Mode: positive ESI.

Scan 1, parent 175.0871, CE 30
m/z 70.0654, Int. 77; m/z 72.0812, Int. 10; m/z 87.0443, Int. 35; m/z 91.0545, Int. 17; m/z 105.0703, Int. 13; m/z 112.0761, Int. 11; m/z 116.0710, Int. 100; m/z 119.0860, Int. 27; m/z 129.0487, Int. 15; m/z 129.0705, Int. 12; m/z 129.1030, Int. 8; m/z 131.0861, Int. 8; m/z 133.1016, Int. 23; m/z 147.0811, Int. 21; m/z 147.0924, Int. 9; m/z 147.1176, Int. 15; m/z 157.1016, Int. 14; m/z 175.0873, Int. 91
Tentative composition C10H11N2O+. This scan alone may not settle the call.

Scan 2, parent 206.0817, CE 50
m/z 55.0544, Int. 6 C4H7+; m/z 106.0656, Int. 12 C7H8N+; m/z 120.0812, Int. 14 C8H10N+; m/z 132.0812, Int. 10 C9H10N+; m/z 147.0921, Int. 11; m/z 150.0918, Int. 9 C9H12NO+; m/z 160.0766, Int. 6 C10H10NO+; m/z 160.1127, Int. 11; m/z 161.1080, Int. 7; m/z 162.0919, Int. 100 C10H12NO+; m/z 162.1281, Int. 6; m/z 176.1080, Int. 6; m/z 177.1028, Int. 7; m/z 178.0871, Int. 8 C10H12NO2+; m/z 178.1232, Int. 6; m/z 188.1079, Int. 9; m/z 189.1030, Int. 22; m/z 206.0823, Int. 14 precursor
C11H12NO3+; most likely C11H11NO3 as [M+H]+. No structure assigned. This scan alone may not settle the call. (p = 0.80).

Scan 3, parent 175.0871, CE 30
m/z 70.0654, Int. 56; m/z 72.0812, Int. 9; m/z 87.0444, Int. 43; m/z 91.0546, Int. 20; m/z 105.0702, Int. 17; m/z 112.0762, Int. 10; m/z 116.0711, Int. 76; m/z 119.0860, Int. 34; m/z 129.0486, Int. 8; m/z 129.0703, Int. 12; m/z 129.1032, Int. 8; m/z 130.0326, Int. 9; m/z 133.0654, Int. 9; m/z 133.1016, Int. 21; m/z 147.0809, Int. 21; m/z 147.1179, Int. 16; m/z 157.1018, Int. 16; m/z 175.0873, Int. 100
Tentative composition C10H11N2O+. This scan alone may not settle the call.

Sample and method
Mass spectrometer: Thermo Orbitrap Exploris 480
Preparation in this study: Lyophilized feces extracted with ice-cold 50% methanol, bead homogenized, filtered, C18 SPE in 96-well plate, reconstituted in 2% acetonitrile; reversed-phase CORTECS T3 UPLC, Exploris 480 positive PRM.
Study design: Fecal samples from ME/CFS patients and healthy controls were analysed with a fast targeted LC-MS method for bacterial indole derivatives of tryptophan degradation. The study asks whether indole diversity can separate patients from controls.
Sample metadata: clinical group: healthy control; extract: 50% methanol, C18 solid phase extraction; material: feces; sample source: Fecal sample
Study: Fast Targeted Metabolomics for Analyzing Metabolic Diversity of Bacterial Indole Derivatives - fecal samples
